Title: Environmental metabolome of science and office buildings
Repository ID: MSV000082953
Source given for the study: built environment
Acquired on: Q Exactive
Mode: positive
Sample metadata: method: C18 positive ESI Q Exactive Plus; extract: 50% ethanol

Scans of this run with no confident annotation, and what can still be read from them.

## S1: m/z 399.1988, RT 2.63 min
55.0546 3 C4H7+
57.0702 4 C4H9+
85.0283 5 C4H5O2+
87.0441 4 C4H7O2+
89.0598 1 C4H9O2+
97.0283 4 C5H5O2+
101.0958 4 C6H13O+
103.0388 3 C4H7O3+
115.0388 5 C5H7O3+
123.0430 3 C7H7O2+
133.0495 5 C5H9O4+
140.0680 9
145.0499 3 C6H9O4+
151.0390 1 C8H7O3+
199.0726 5
223.0941 2 C10H16NaO4+
247.0219 4
247.0587 2
248.1391 3
266.1500 11 C15H22O4+•
267.1528 4
283.1511 1 C13H24NaO5+
341.1575 1 C15H26NaO7+ loss of C3H6O
369.1886 1 C17H30NaO7+ loss of CH2O
381.1857 14
381.2271 3
382.1888 1
399.1981 100 C18H32NaO8+ (precursor)
Call: C18H32NaO8+; most likely C18H32O8 as [M+Na]+. No structure assigned.

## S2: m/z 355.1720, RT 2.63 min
89.0596 1 C4H9O2+
95.0491 1 C6H7O+
95.0856 1 C7H11+
99.0442 1 C5H7O2+
109.0651 1 C7H9O+
123.0438 6 C7H7O2+
123.0804 1 C8H11O+
133.0855 1 C6H13O3+
135.0802 1 C9H11O+
137.0958 1 C9H13O+
151.0751 1 C9H11O2+
153.0912 1 C9H13O2+
165.0908 1 C10H13O2+
181.0491 15 C9H9O4+
182.0526 1
193.0490 5 C10H9O4+
219.0165 1
237.0284 1
251.0893 3 C11H16NaO5+
281.1331 3
308.9011 1
309.1274 1
319.1526 1
337.1255 2
337.1612 10 C16H26NaO6+ loss of H2O
337.1989 3
338.1632 1
355.1720 100 C16H28NaO7+ (precursor)
Call: C16H28NaO7+; most likely C16H28O7 as [M+Na]+. No structure assigned.

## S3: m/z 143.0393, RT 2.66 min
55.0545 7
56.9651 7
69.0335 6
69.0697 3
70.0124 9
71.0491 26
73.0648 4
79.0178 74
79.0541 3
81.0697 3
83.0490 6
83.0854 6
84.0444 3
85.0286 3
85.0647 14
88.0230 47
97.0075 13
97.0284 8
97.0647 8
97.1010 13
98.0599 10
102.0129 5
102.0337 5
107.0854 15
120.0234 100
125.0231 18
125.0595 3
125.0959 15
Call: By mass alone: 98.0599 C5H8NO+, 97.0647 C6H9O+, 83.0490 C5H7O+, 71.0491 C4H7O+, 69.0335 C4H5O+.

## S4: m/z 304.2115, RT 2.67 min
69.0334 3
95.0490 1
97.0283 1
97.0648 1
99.0439 4 C5H7O2+
101.0597 1
109.0647 1
113.0596 100 C6H9O2+
114.0629 4
123.0803 1
137.0596 12 C8H9O2+
138.0628 2
139.0388 15 C7H7O3+
141.0911 2
147.0437 3
151.0390 2
163.1117 1
179.0704 2
205.1220 3
223.1327 6 C13H19O3+ loss of C2H11NO2
232.0703 1
241.1431 9 C13H21O4+ loss of C2H9NO
251.1276 1
259.0724 6
259.1537 4
268.0777 3
269.1379 2
304.2132 4 C15H30NO5+ (precursor)
Call: C15H30NO5+; most likely C15H26O5 as [M+NH4]+. No structure assigned.

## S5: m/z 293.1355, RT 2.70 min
71.0492 3 C4H7O+
81.0700 2 C6H9+
85.0285 2 C4H5O2+
85.0650 2 C5H9O+
93.0699 2 C7H9+
95.0492 3 C6H7O+
95.0857 3 C7H11+
97.0648 3 C6H9O+
99.0439 6 C5H7O2+
99.0806 2 C6H11O+
101.0598 3 C5H9O2+
107.0855 2 C8H11+
109.0648 3 C7H9O+
109.1011 3 C8H13+
123.0803 2 C8H11O+
139.0388 6 C7H7O3+
149.0962 3 C10H13O+
201.0551 6
211.0757 2
229.0495 10
235.0941 4 C11H16NaO4+ loss of C3H6O
251.1070 3
251.1266 3 C14H19O4+ loss of H3NaO
261.0752 7
275.1034 3
275.1263 9
275.1648 2
293.1364 100 C14H22NaO5+ (precursor)
Call: C14H22NaO5+; most likely C14H22O5 as [M+Na]+. No structure assigned.

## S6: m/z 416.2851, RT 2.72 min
81.0698 5 C6H9+
87.0440 13 C4H7O2+
89.0595 100 C4H9O2+
103.0389 71 C4H7O3+
107.0700 5 C4H11O3+
115.0390 4
123.0437 22 C7H7O2+
123.1166 24 C9H15+
131.0701 6 C6H11O3+
133.0857 90 C6H13O3+
136.0499 5
140.0674 5
145.0497 4 C6H9O4+
147.0648 13 C6H11O4+
159.0647 5 C7H11O4+
167.0698 13 C9H11O3+
177.1117 33 C8H17O4+
181.0487 14 C9H9O4+
202.1068 28 C9H16NO4+
216.1232 44 C10H18NO4+
247.0964 4
283.1754 6 C12H27O7+
284.1606 49 C15H24O5+•
327.2004 4
371.2268 65 C16H35O9+ loss of C2H7N
372.2299 4
399.1907 5
416.2861 21 C18H42NO9+ (precursor)
Call: Best ion formula, uncertain: C18H42NO9+. This scan alone may not settle the call.

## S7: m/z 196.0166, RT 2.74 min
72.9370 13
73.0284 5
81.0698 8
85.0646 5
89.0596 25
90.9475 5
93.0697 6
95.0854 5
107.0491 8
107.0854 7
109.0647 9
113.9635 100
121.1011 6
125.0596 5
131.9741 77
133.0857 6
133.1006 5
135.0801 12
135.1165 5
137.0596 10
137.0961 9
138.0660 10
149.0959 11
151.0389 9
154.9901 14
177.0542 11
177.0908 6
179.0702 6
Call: Reads as iron adduct ion (FeC6H10N3O+).

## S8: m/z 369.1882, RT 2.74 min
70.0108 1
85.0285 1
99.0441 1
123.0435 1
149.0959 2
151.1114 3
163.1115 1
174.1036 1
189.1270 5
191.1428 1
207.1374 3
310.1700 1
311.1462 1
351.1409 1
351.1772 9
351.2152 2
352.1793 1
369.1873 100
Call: Formula candidates: C17H30NaO7+, score 0.85. If right, neutral C17H30O7, [M+Na]+. Under C17H30NaO7+: main product ions: 351.1772 C17H28NaO6+, 311.1462 C14H24NaO6+, 207.1374 C13H19O2+, 191.1428 C13H19O+, 189.1270 C13H17O+, 163.1115 C11H15O+, 151.1114 C10H15O+, 149.0959 C10H13O+, 123.0435 C7H7O2+, 99.0441 C5H7O2+, 85.0285 C4H5O2+. Neutral losses: H2O to 351.1772.

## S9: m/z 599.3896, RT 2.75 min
81.0698 6 C6H9+
84.0807 30 C5H10N+
85.0646 3
102.0913 10 C5H12NO+
115.0388 5 C5H7O3+
123.1167 23 C9H15+
128.1063 4
159.0649 14 C7H11O4+
162.0753 4 C6H12NO4+
166.1588 11 C11H20N+
184.1694 65 C11H22NO+
185.1724 4
202.1071 14 C9H16NO4+
216.1227 100 C10H18NO4+
217.1258 4
227.1381 4 C11H19N2O3+
242.1384 7 C12H20NO4+
245.1490 5 C11H21N2O4+
249.1117 56 C14H17O4+
285.1805 10 C14H25N2O4+
298.2006 40 C16H28NO4+
299.2036 4
302.1956 9 C15H28NO5+
324.2162 4
385.2686 10 C20H37N2O5+
459.2689 4
499.3011 12 C25H43N2O8+
599.3892 96 C31H55N2O9+ (precursor)
Call: Best ion formula, uncertain: C31H55N2O9+.

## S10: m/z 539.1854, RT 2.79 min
81.0334 1
121.0646 1
123.0440 1
137.0596 1
140.0466 1
140.0681 1
147.0808 1
155.0696 2
175.0363 23 C8H8NaO3+
176.0401 1
181.0493 52 C9H9O4+
182.0529 3
187.1114 1
199.0600 3 C9H11O5+
241.0156 2
319.0623 2 C10H16NaO10+
325.0923 2
337.0723 2
343.1033 1
491.1673 1
499.1251 4
539.1875 100 C27H32NaO10+ (precursor)
Call: Best ion formula, uncertain: C27H32NaO10+.
Candidates for C27H32O10 [M+Na]+, with the chance of each: COc1cc(C(O)C(CO)Oc2ccc(C(O)C(CO)c3ccc(O)c(OC)c3)cc2OC)ccc1O: 31%; not listed: 69%

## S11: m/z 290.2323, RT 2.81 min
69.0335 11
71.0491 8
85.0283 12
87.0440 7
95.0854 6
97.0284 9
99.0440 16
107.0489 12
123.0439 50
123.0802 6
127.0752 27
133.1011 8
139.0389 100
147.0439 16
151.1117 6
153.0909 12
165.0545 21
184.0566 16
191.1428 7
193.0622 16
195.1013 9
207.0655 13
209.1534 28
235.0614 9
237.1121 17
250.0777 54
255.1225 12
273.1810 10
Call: Best ion formula, uncertain: C15H32NO4+.

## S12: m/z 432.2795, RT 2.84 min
73.0647 1
87.0440 6 C4H7O2+
89.0596 100 C4H9O2+ (piece *CCOCCO)
90.0629 2
107.0701 3
130.0858 1
131.0702 2
133.0858 69 C6H13O3+ (piece *CCOCCOCCO)
134.0890 3
150.9916 1
175.0963 1
177.1119 20 C8H17O4+ (piece *CCOCCOCCOCCO)
208.9967 4
221.1379 3
239.1496 1
283.1747 2
300.1442 2
303.0852 1
327.2009 2
371.2276 2
415.2532 25 C18H39O10+ loss of NH3
416.2563 3
432.2798 1 C18H42NO10+ (precursor)
Call: Likely Nonaethylene glycol, OCCOCCOCCOCCOCCOCCOCCOCCOCCO (C18H38O10, [M+NH4]+).
Candidates for C18H38O10 [M+NH4]+, with the chance of each: Nonaethylene glycol, OCCOCCOCCOCCOCCOCCOCCOCCOCCO: 88%; not listed: 12%

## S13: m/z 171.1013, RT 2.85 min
55.0545 9 C4H7+
71.0491 28 C4H7O+
72.0443 33
81.0698 9 C6H9+ loss of C3H6O3
83.0854 15 C6H11+ loss of C3H4O3
84.0443 6
89.0708 61
93.0697 8 C7H9+ loss of C2H6O3
95.0490 7 C6H7O+ loss of C3H8O2
97.0075 25
97.1011 11 C7H13+ loss of C2H2O3
107.0854 36 C8H11+ loss of CH2O2 + H2O
109.1010 7 C8H13+ loss of CH2O3
111.0439 11 C6H7O2+ loss of C3H8O
111.0801 8 C7H11O+ loss of C2H4O2
120.0234 19
125.0959 52 C8H13O+ loss of CH2O2
130.0077 27
130.0497 8
130.9662 8
135.0803 6 C9H11O+ loss of 2 H2O
139.0388 7
143.1065 100 C8H15O2+ loss of CO
144.1100 6
148.0182 65
148.9767 27
153.0907 38 C9H13O2+ loss of H2O
171.1004 42 C9H15O3+ (precursor)
Call: C9H15O3+; most likely C9H14O3 as [M+H]+. No structure assigned.

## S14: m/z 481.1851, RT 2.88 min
122.0360 1
137.0595 100 C8H9O2+
138.0629 5
147.0436 1
149.0596 1
151.0750 1
161.0594 3
163.0753 2
167.0701 3
221.0594 2
222.0670 1
225.0904 1
237.0909 2
253.0854 2
265.0855 14 C17H13O3+
266.0894 2
267.1011 2
271.0961 4
277.0851 1
282.0880 1
283.0957 1
285.1116 11 C17H17O4+
286.1151 1
297.1116 21 C18H17O4+
298.1149 3
309.1117 2
315.1221 18 C18H19O5+
316.1251 2
Call: Best ion formula, uncertain: C27H29O8+.

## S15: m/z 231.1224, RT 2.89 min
55.0544 7 C4H7+
57.0337 6 C3H5O+
69.0699 7 C5H9+
72.0807 5
83.0854 44 C6H11+
93.0698 4 C7H9+
95.0854 4
105.0333 2
107.0852 2
111.0803 28 C7H11O+
121.0644 2
121.1010 6 C9H13+
129.0908 6 C7H13O2+
131.0854 2
139.0752 4 C8H11O2+ loss of C3H8O3
149.0959 3
153.0180 6
157.0857 15 C8H13O3+ loss of C3H6O2
166.1589 5
167.1063 5 C10H15O2+ loss of CH2O2 + H2O
171.1161 3
173.0961 2
175.0962 44 C8H15O4+ loss of C3H4O
176.0998 2
184.1693 100
185.1728 22
213.1115 20 C11H17O4+ loss of H2O
231.1210 36 C11H19O5+ (precursor)
Call: C11H19O5+; most likely C11H18O5 as [M+H]+. No structure assigned.
Candidates for C11H18O5 [M+H]+, with the chance of each: 8-(oxiran-2-ylmethoxy)-8-oxooctanoic acid, O=C(O)CCCCCCC(=O)OCC1CO1: 23%; not listed: 77%
